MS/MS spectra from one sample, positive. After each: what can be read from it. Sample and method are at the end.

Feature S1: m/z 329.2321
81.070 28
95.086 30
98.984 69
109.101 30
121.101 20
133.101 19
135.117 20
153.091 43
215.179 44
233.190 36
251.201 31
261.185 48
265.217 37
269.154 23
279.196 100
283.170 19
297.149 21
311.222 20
C18H33O5+; most likely C18H32O5 as [M+H]+. No structure assigned. tR 19.4 min.
Peaks:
  81.070 C6H9+
  95.086 C7H11+
  109.101 C8H13+
  121.101 C9H13+
  133.101 C10H13+ (C8H20O5 lost)
  135.117 C10H15+ (C8H18O5 lost)
  153.091 C9H13O2+ (C9H20O3 lost)
  215.179 C16H23+ (C2H10O5 lost)
  233.190 C16H25O+ (C2H8O4 lost)
  251.201 C16H27O2+ (C2H6O3 lost)
  261.185 C17H25O2+ (CH8O3 lost)
  265.217 C17H29O2+ (CH2O2 + H2O lost)
  279.196 C17H27O3+ (CH6O2 lost)
  311.222 C18H31O4+ (H2O lost)

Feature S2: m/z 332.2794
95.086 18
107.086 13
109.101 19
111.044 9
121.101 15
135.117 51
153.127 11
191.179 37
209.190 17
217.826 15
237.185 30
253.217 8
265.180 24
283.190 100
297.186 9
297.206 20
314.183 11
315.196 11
Ion formula C18H38NO4+; adduct and structure open. This scan alone may not settle the call. Some main peaks are unassigned, so the spectrum may be mixed. tR 19.4 min.

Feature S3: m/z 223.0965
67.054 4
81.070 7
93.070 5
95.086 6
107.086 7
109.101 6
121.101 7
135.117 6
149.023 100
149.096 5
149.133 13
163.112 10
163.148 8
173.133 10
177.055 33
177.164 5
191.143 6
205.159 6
Tentatively Diethyl phthalate, CCOC(=O)c1ccccc1C(=O)OCC or a related isomer (C12H14O4, [M+H]+). tR 19.5 min.
Candidates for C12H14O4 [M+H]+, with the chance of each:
  Diethyl phthalate, CCOC(=O)c1ccccc1C(=O)OCC 0.22
  none of these 0.78
Peaks:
  67.054 C5H7+ (C7H8O4 lost)
  81.070 C6H9+ (C6H6O4 lost)
  93.070 C7H9+ (C5H6O4 lost)
  95.086 C7H11+ (C5H4O4 lost)
  107.086 C8H11+ (C4H4O4 lost)
  109.101 C8H13+ (C4H2O4 lost)
  121.101 C9H13+ (C3H2O4 lost)
  135.117 C10H15+ (C2O4 lost)
  149.023 C8H5O3+ (C4H10O lost)
  149.096 C10H13O+ (C2H2O3 lost)
  177.055 C10H9O3+ (C2H6O lost)

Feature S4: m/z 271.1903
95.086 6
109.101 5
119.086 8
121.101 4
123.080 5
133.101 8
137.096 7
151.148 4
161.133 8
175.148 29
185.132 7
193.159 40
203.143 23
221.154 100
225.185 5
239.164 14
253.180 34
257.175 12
A weak lead: FA 14:2;O2 methyl ester, C15H26O4, [M+H]+. tR 19.6 min.
Peaks:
  95.086 C7H11+ (C8H16O4 lost)
  109.101 C8H13+ (C7H14O4 lost)
  119.086 C9H11+ (C6H16O4 lost)
  121.101 C9H13+ (C6H14O4 lost)
  123.080 C8H11O+ (C7H16O3 lost)
  133.101 C10H13+ (C5H14O4 lost)
  137.096 C9H13O+ (C6H14O3 lost)
  151.148 C11H19+ (C4H8O4 lost)
  161.133 C12H17+ (C3H10O4 lost)
  175.148 C13H19+ (C2H8O4 lost)
  185.132 C14H17+ (CH10O4 lost)
  193.159 C13H21O+ (C2H6O3 lost)
  203.143 C14H19O+ (CH8O3 lost)
  221.154 C14H21O2+ (CH6O2 lost)
  225.185 C14H25O2+ (CH2O2 lost)
  239.164 C14H23O3+ (CH4O lost)
  253.180 C15H25O3+ (H2O lost)
  257.175 C14H25O4+ (CH2 lost)

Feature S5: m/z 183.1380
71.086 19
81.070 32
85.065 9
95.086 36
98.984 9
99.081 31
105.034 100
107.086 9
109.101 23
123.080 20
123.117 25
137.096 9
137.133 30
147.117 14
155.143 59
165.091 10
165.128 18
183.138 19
C11H19O2+; most likely C11H18O2 as [M+H]+. No structure assigned. tR 19.6 min.
Peaks:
  71.086 C5H11+ (C6H8O2 lost)
  81.070 C6H9+ (C5H10O2 lost)
  85.065 C5H9O+ (C6H10O lost)
  95.086 C7H11+ (C4H8O2 lost)
  99.081 C6H11O+ (C5H8O lost)
  107.086 C8H11+ (C3H8O2 lost)
  109.101 C8H13+ (C3H6O2 lost)
  123.080 C8H11O+ (C3H8O lost)
  123.117 C9H15+ (C2H4O2 lost)
  137.096 C9H13O+ (C2H6O lost)
  137.133 C10H17+ (CH2O2 lost)
  147.117 C11H15+ (2 H2O lost)
  155.143 C10H19O+ (CO lost)
  165.128 C11H17O+ (H2O lost)
  183.138 precursor

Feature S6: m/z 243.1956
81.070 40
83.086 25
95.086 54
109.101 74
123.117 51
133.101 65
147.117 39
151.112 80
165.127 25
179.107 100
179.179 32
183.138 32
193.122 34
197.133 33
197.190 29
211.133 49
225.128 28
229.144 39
C14H27O3+; most likely C14H26O3 as [M+H]+. No structure assigned. tR 19.6 min.
Peaks:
  81.070 C6H9+ (C8H18O3 lost)
  83.086 C6H11+ (C8H16O3 lost)
  95.086 C7H11+ (C7H16O3 lost)
  109.101 C8H13+ (C6H14O3 lost)
  123.117 C9H15+ (C5H12O3 lost)
  133.101 C10H13+ (C4H14O3 lost)
  147.117 C11H15+ (C3H12O3 lost)
  165.127 C11H17O+ (C3H10O2 lost)
  179.179 C13H23+ (CH2O2 + H2O lost)
  183.138 C11H19O2+ (C3H8O lost)
  197.190 C13H25O+ (CH2O2 lost)

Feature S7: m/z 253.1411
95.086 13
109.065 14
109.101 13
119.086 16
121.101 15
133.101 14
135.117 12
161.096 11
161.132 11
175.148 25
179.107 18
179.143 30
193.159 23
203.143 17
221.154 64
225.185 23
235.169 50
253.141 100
C12H22NaO4+; most likely C12H22O4 as [M+Na]+. No structure assigned. tR 19.7 min.
Peaks:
  95.086 C7H11+ (C5H11NaO4 lost)
  109.065 C7H9O+ (C5H13NaO3 lost)
  109.101 C8H13+ (C4H9NaO4 lost)
  119.086 C9H11+ (C3H11NaO4 lost)
  121.101 C9H13+ (C3H9NaO4 lost)
  133.101 C10H13+ (C2H9NaO4 lost)
  135.117 C10H15+ (C2H7NaO4 lost)
  161.096 C11H13O+ (CH9NaO3 lost)
  161.132 C12H17+ (H5NaO4 lost)
  179.107 C11H15O2+ (CH7NaO2 lost)
  179.143 C12H19O+ (H3NaO3 lost)
  253.141 precursor

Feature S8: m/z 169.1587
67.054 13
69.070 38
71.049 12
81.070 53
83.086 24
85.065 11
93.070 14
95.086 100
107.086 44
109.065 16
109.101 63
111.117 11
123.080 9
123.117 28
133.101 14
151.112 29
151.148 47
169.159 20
C11H21O+; most likely C11H20O as [M+H]+. No structure assigned. tR 19.7 min.
Candidates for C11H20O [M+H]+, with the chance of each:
  4,8-Dimethylnona-3,7-dien-2-ol, CC(C)=CCCC(C)=CC(C)O 0.05
  5,7-dimethylnon-5-en-2-one, CCC(C)C=C(C)CCC(C)=O 0.05
  6,8-dimethylnon-5-en-2-one, CC(=O)CCC=C(C)CC(C)C 0.05
  5-methyldec-5-en-2-one, CCCCC=C(C)CCC(C)=O 0.05
  none of these 0.80
Peaks:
  67.054 C5H7+ (C6H14O lost)
  69.070 C5H9+ (C6H12O lost)
  71.049 C4H7O+ (C7H14 lost)
  81.070 C6H9+ (C5H12O lost)
  83.086 C6H11+ (C5H10O lost)
  85.065 C5H9O+ (C6H12 lost)
  95.086 C7H11+ (C4H10O lost)
  107.086 C8H11+ (C3H10O lost)
  109.101 C8H13+ (C3H8O lost)
  111.117 C8H15+ (C3H6O lost)
  123.117 C9H15+ (C2H6O lost)
  151.148 C11H19+ (H2O lost)
  169.159 precursor

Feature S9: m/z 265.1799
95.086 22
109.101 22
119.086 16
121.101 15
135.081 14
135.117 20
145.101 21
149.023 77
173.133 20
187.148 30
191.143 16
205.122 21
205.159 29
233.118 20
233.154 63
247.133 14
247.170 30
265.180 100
Ion formula C16H25O3+; adduct and structure open. tR 19.7 min.
Peaks:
  95.086 C7H11+ (C9H14O3 lost)
  109.101 C8H13+ (C8H12O3 lost)
  119.086 C9H11+ (C7H14O3 lost)
  121.101 C9H13+ (C7H12O3 lost)
  135.081 C9H11O+ (C7H14O2 lost)
  135.117 C10H15+ (C6H10O3 lost)
  145.101 C11H13+ (C5H12O3 lost)
  173.133 C13H17+ (C3H8O3 lost)
  187.148 C14H19+ (C2H6O3 lost)
  191.143 C13H19O+ (C3H6O2 lost)
  205.122 C13H17O2+ (C3H8O lost)
  205.159 C14H21O+ (C2H4O2 lost)
  233.154 C15H21O2+ (CH4O lost)
  247.170 C16H23O2+ (H2O lost)
  265.180 precursor

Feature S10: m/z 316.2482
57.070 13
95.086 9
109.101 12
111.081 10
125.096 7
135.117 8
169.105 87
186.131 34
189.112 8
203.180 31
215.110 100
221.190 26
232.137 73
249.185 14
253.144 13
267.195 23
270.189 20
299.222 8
C17H34NO4+; most likely C17H30O4 as [M+NH4]+. No structure assigned. Some main peaks are unassigned, so the spectrum may be mixed. tR 19.7 min.

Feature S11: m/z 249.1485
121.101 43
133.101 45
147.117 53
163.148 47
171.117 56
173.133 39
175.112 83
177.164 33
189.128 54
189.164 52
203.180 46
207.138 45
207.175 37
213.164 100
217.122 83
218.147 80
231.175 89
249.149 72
Ion formula C15H21O3+; adduct and structure open. tR 19.8 min.
Peaks:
  121.101 C9H13+ (C6H8O3 lost)
  133.101 C10H13+ (C5H8O3 lost)
  147.117 C11H15+ (C4H6O3 lost)
  163.148 C12H19+ (C3H2O3 lost)
  171.117 C13H15+ (C2H6O3 lost)
  173.133 C13H17+ (C2H4O3 lost)
  175.112 C12H15O+ (C3H6O2 lost)
  177.164 C13H21+ (C2O3 lost)
  189.128 C13H17O+ (C2H4O2 lost)
  207.138 C13H19O2+ (C2H2O lost)
  217.122 C14H17O2+ (CH4O lost)
  249.149 precursor

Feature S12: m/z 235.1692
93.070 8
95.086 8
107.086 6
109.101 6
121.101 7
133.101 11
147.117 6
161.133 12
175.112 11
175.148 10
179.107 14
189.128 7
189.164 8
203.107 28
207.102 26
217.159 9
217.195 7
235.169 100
Ion formula C15H23O2+; adduct and structure open. tR 19.8 min.
Peaks:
  93.070 C7H9+ (C8H14O2 lost)
  95.086 C7H11+ (C8H12O2 lost)
  107.086 C8H11+ (C7H12O2 lost)
  109.101 C8H13+ (C7H10O2 lost)
  121.101 C9H13+ (C6H10O2 lost)
  133.101 C10H13+ (C5H10O2 lost)
  147.117 C11H15+ (C4H8O2 lost)
  161.133 C12H17+ (C3H6O2 lost)
  175.112 C12H15O+ (C3H8O lost)
  175.148 C13H19+ (C2H4O2 lost)
  179.107 C11H15O2+ (C4H8 lost)
  189.128 C13H17O+ (C2H6O lost)
  189.164 C14H21+ (CH2O2 lost)
  217.159 C15H21O+ (H2O lost)
  235.169 precursor

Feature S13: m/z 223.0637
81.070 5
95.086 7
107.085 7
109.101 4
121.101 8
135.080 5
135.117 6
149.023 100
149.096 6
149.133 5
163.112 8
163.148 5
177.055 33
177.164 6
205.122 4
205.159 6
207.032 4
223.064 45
Small ions: 135.080 C9H11O+, 107.085 C8H11+, 95.086 C7H11+. No formula scored well. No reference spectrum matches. tR 19.9 min.

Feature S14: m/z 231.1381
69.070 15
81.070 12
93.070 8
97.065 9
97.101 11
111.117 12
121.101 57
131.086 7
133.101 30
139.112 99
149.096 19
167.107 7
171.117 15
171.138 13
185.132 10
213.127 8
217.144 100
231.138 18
Ion formula C15H19O2+; adduct and structure open. tR 19.9 min.
Peaks:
  69.070 C5H9+ (C10H10O2 lost)
  81.070 C6H9+ (C9H10O2 lost)
  93.070 C7H9+ (C8H10O2 lost)
  97.065 C6H9O+ (C9H10O lost)
  97.101 C7H13+ (C8H6O2 lost)
  111.117 C8H15+ (C7H4O2 lost)
  121.101 C9H13+ (C6H6O2 lost)
  131.086 C10H11+ (C5H8O2 lost)
  133.101 C10H13+ (C5H6O2 lost)
  139.112 C9H15O+ (C6H4O lost)
  149.096 C10H13O+ (C5H6O lost)
  167.107 C10H15O2+ (C5H4 lost)
  171.117 C13H15+ (C2H4O2 lost)
  185.132 C14H17+ (CH2O2 lost)
  213.127 C15H17O+ (H2O lost)
  231.138 precursor

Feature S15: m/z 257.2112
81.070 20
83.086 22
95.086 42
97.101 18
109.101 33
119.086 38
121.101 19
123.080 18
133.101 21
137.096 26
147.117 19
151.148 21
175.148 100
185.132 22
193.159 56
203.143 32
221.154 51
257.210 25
C15H29O3+; most likely C15H28O3 as [M+H]+. No structure assigned. tR 19.9 min.
Peaks:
  81.070 C6H9+ (C9H20O3 lost)
  83.086 C6H11+ (C9H18O3 lost)
  95.086 C7H11+ (C8H18O3 lost)
  97.101 C7H13+ (C8H16O3 lost)
  109.101 C8H13+ (C7H16O3 lost)
  119.086 C9H11+ (C6H18O3 lost)
  121.101 C9H13+ (C6H16O3 lost)
  123.080 C8H11O+ (C7H18O2 lost)
  133.101 C10H13+ (C5H16O3 lost)
  137.096 C9H13O+ (C6H16O2 lost)
  151.148 C11H19+ (C4H10O3 lost)
  175.148 C13H19+ (C2H10O3 lost)
  193.159 C13H21O+ (C2H8O2 lost)
  257.210 precursor

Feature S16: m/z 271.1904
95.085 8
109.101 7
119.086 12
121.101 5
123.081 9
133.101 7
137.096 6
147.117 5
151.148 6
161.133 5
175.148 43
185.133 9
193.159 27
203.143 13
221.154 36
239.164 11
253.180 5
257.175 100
A weak lead: FA 14:2;O2 methyl ester, C15H26O4, [M+H]+. tR 19.9 min.
Peaks:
  95.085 C7H11+ (C8H16O4 lost)
  109.101 C8H13+ (C7H14O4 lost)
  119.086 C9H11+ (C6H16O4 lost)
  121.101 C9H13+ (C6H14O4 lost)
  123.081 C8H11O+ (C7H16O3 lost)
  133.101 C10H13+ (C5H14O4 lost)
  137.096 C9H13O+ (C6H14O3 lost)
  147.117 C11H15+ (C4H12O4 lost)
  151.148 C11H19+ (C4H8O4 lost)
  161.133 C12H17+ (C3H10O4 lost)
  175.148 C13H19+ (C2H8O4 lost)
  185.133 C14H17+ (CH10O4 lost)
  193.159 C13H21O+ (C2H6O3 lost)
  203.143 C14H19O+ (CH8O3 lost)
  221.154 C14H21O2+ (CH6O2 lost)
  239.164 C14H23O3+ (CH4O lost)
  253.180 C15H25O3+ (H2O lost)
  257.175 C14H25O4+ (CH2 lost)

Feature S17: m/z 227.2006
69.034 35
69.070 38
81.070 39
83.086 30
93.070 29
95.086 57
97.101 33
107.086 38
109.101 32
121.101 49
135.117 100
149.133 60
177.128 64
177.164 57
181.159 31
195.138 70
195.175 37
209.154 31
Ion formula C14H27O2+; adduct and structure open. tR 19.9 min.
Peaks:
  69.034 C4H5O+ (C10H22O lost)
  69.070 C5H9+ (C9H18O2 lost)
  81.070 C6H9+ (C8H18O2 lost)
  83.086 C6H11+ (C8H16O2 lost)
  93.070 C7H9+ (C7H18O2 lost)
  95.086 C7H11+ (C7H16O2 lost)
  97.101 C7H13+ (C7H14O2 lost)
  107.086 C8H11+ (C6H16O2 lost)
  109.101 C8H13+ (C6H14O2 lost)
  121.101 C9H13+ (C5H14O2 lost)
  149.133 C11H17+ (C3H10O2 lost)
  177.164 C13H21+ (CH6O2 lost)
  181.159 C12H21O+ (C2H6O lost)
  195.175 C13H23O+ (CH4O lost)

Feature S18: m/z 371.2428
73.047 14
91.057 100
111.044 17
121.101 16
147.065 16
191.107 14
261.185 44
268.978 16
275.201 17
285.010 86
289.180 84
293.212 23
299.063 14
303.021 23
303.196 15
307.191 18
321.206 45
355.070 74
C20H35O6+; most likely C20H34O6 as [M+H]+. No structure assigned. tR 20.0 min.
Peaks:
  111.044 C6H7O2+
  121.101 C9H13+
  147.065 C6H11O4+
  191.107 C12H15O2+ (C8H20O4 lost)
  261.185 C17H25O2+ (C3H10O4 lost)
  275.201 C18H27O2+ (C2H8O4 lost)
  289.180 C18H25O3+ (C2H10O3 lost)
  293.212 C18H29O3+ (C2H6O3 lost)
  303.196 C19H27O3+ (CH8O3 lost)
  307.191 C18H27O4+ (C2H8O2 lost)
  321.206 C19H29O4+ (CH6O2 lost)

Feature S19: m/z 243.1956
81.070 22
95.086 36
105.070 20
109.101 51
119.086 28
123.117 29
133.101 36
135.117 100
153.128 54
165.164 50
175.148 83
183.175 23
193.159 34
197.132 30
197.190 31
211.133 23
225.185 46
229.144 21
C14H27O3+; most likely C14H26O3 as [M+H]+. No structure assigned. tR 20.0 min.
Peaks:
  81.070 C6H9+ (C8H18O3 lost)
  95.086 C7H11+ (C7H16O3 lost)
  105.070 C8H9+ (C6H18O3 lost)
  109.101 C8H13+ (C6H14O3 lost)
  119.086 C9H11+ (C5H16O3 lost)
  123.117 C9H15+ (C5H12O3 lost)
  133.101 C10H13+ (C4H14O3 lost)
  153.128 C10H17O+ (C4H10O2 lost)
  165.164 C12H21+ (C2H6O3 lost)
  175.148 C13H19+ (CH8O3 lost)
  183.175 C12H23O+ (C2H4O2 lost)
  193.159 C13H21O+ (CH6O2 lost)
  197.190 C13H25O+ (CH2O2 lost)
  225.185 C14H25O2+ (H2O lost)

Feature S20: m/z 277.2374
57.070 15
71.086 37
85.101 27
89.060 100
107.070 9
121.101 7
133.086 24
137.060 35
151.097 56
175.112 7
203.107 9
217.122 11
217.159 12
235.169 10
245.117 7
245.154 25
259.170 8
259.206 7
Tentatively 2-[2-(2-nonoxyethoxy)ethoxy]ethanol, CCCCCCCCCOCCOCCOCCO or a related isomer (C15H32O4, [M+H]+). tR 20.0 min.
Candidates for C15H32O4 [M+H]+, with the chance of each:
  2-[2-(2-nonoxyethoxy)ethoxy]ethanol, CCCCCCCCCOCCOCCOCCO 0.25
  none of these 0.75
Peaks:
  57.070 C4H9+
  71.086 C5H11+
  85.101 C6H13+ (C9H20O4 lost)
  107.070 C4H11O3+ (C11H22O lost)
  121.101 C9H13+ (C6H20O4 lost)
  151.097 C6H15O4+ (C9H18 lost)

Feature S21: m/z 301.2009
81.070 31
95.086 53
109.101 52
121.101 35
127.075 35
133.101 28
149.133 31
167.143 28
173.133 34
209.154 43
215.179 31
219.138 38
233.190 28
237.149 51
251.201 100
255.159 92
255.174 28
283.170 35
C16H29O5+; most likely C16H28O5 as [M+H]+. No structure assigned. tR 20.0 min.
Peaks:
  81.070 C6H9+
  95.086 C7H11+
  109.101 C8H13+ (C8H16O5 lost)
  121.101 C9H13+ (C7H16O5 lost)
  127.075 C7H11O2+ (C9H18O3 lost)
  133.101 C10H13+ (C6H16O5 lost)
  149.133 C11H17+ (C5H12O5 lost)
  167.143 C11H19O+ (C5H10O4 lost)
  173.133 C13H17+ (C3H12O5 lost)
  209.154 C13H21O2+ (C3H8O3 lost)
  219.138 C14H19O2+ (C2H10O3 lost)
  237.149 C14H21O3+ (C2H8O2 lost)
  255.159 C14H23O4+ (C2H6O lost)

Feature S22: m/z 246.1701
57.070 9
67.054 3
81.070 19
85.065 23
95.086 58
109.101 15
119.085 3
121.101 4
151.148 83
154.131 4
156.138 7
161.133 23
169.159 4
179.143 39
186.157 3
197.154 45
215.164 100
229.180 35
Ion formula probably C12H24NO4+. tR 20.1 min.

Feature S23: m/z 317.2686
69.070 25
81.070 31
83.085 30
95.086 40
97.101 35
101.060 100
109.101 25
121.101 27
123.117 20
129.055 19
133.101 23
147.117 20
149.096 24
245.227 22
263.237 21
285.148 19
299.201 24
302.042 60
Tentatively 9,10-Dihydroxystearic acid, CCCCCCCCC(O)C(O)CCCCCCCC(=O)O or a related isomer (C18H36O4, [M+H]+). tR 20.1 min.
Peaks:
  69.070 C5H9+
  81.070 C6H9+
  83.085 C6H11+
  95.086 C7H11+
  97.101 C7H13+
  101.060 C5H9O2+
  109.101 C8H13+
  121.101 C9H13+ (C9H24O4 lost)
  123.117 C9H15+ (C9H22O4 lost)
  129.055 C6H9O3+ (C12H28O lost)
  133.101 C10H13+ (C8H24O4 lost)
  147.117 C11H15+ (C7H22O4 lost)
  149.096 C10H13O+ (C8H24O3 lost)
  245.227 C18H29+ (H8O4 lost)
  263.237 C18H31O+ (3 H2O lost)

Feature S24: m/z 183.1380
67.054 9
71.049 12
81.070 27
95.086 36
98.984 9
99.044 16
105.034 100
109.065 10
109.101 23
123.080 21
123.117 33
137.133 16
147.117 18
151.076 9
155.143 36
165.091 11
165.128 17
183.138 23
Ion formula C11H19O2+; adduct and structure open. May be an in-source fragment. tR 20.1 min.
Peaks:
  67.054 C5H7+ (C6H12O2 lost)
  71.049 C4H7O+ (C7H12O lost)
  81.070 C6H9+ (C5H10O2 lost)
  95.086 C7H11+ (C4H8O2 lost)
  99.044 C5H7O2+ (C6H12 lost)
  109.065 C7H9O+ (C4H10O lost)
  109.101 C8H13+ (C3H6O2 lost)
  123.080 C8H11O+ (C3H8O lost)
  123.117 C9H15+ (C2H4O2 lost)
  137.133 C10H17+ (CH2O2 lost)
  147.117 C11H15+ (2 H2O lost)
  155.143 C10H19O+ (CO lost)
  165.128 C11H17O+ (H2O lost)
  183.138 precursor

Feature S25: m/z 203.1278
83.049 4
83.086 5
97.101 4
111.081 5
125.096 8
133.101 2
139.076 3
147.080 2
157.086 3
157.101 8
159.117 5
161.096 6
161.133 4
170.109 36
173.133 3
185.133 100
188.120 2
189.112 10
Ion formula probably C10H19O4+. tR 20.2 min.

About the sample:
Listed for the study as a whole: Synechococcus, environmental samples
Acquired on: Q Exactive HF
Preparation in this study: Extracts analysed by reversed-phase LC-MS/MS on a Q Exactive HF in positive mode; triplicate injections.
Material: marine dissolved organic matter
Method: positive mode LC-MS/MS, Q Exactive HF
Project: DOM Interlab-LCMS 2021 - Lab24
